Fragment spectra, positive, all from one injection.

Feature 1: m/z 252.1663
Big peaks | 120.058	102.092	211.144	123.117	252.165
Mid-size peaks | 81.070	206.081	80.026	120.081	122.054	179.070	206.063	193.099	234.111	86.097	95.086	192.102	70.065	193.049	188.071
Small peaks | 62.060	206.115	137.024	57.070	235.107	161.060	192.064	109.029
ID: No formula scored well. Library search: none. Retention 159 s.

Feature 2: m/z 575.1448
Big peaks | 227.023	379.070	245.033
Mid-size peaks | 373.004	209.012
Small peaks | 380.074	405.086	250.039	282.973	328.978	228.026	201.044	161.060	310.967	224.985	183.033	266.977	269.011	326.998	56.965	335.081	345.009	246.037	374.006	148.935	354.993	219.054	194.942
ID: Tentative formulas, best first: C24H31O14S+ (score 0.32, explains 94%). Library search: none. Retention 156 s.

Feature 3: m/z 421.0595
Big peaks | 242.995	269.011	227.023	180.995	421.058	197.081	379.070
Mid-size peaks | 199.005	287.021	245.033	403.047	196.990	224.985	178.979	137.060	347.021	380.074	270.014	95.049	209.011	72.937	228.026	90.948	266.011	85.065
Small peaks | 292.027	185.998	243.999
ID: Tentative formulas, best first: C19H17O9S+ (score 0.83, explains 88%). If C19H17O9S+: assigned ions: 403.047 C19H15O8S+, 347.021 C16H11O7S+, 287.021 C11H11O7S+, 269.011 C11H9O6S+, 242.995 C9H7O6S+, 224.985 C9H5O5S+, 209.011 C6H9O6S+, 199.005 C8H7O4S+, 196.990 C8H5O4S+, 180.995 C8H5O3S+, 137.060 C8H9O2+, 95.049 C6H7O+, 85.065 C5H9O+. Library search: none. Retention 156 s.

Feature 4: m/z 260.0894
Big peaks | 219.063 [C10H12NaO4+]
Mid-size peaks | 104.071 [C4H10NO2+]	181.086 [C10H13O3+]	115.075 [C6H11O2+]	128.107	163.075 [C10H11O2+]	177.091 [C11H13O2+]	205.086 [C12H13O3+]
Small peaks | 86.096 [C5H12N+]	197.081 [C10H13O4+]	231.065	97.065 [C6H9O+]	183.102 [C10H15O3+]	60.045 [C2H6NO+]	158.060 [C10H8NO+]	61.040	69.070 [C5H9+]	220.066	85.028 [C4H5O2+]	165.089	182.089	97.029 [C5H5O2+]	79.054 [C6H7+]	195.099	120.081 [C8H10N+]	151.073 [C7H12NaO2+]	145.065 [C10H9O+]	135.081
ID: Ion formula probably C12H15NNaO4+. A better scan would help confirm this. Retention 156 s.
Structure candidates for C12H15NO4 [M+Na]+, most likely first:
Ethopabate, CCOc1cc(NC(C)=O)ccc1C(=O)OC, p=0.18
not listed, p=0.82

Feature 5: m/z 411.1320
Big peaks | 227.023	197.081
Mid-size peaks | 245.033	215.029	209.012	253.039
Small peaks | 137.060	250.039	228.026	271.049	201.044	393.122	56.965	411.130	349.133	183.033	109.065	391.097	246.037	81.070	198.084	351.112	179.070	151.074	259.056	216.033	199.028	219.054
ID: No formula scored well. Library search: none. Retention 156 s.

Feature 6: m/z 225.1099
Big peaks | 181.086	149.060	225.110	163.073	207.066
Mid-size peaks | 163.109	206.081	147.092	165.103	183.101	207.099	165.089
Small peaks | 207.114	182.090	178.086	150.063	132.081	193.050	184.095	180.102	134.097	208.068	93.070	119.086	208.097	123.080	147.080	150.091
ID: The ion is C10H18NaO4+. A better scan would help confirm this. Retention 157 s.

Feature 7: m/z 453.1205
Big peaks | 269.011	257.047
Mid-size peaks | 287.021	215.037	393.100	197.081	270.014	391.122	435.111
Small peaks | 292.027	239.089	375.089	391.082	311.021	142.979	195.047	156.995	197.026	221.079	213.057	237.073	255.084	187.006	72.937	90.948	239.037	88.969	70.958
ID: Probably not a sample metabolite as such: iron adduct ion, FeC18H27N3O7+. Retention 158 s.

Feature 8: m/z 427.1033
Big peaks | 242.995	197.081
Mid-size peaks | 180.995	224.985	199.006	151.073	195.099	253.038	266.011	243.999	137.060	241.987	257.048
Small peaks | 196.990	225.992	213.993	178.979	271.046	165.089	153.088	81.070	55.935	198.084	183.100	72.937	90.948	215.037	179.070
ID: Probably not a sample metabolite as such: iron adduct ion, FeC18H27O8+. Retention 158 s.

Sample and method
Sample origin: Alternaria
Mass spectrometer: Q Exactive
Sample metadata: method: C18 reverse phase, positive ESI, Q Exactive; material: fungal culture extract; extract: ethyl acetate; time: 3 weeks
Study: Chemical and Genetic Fungal Diversity
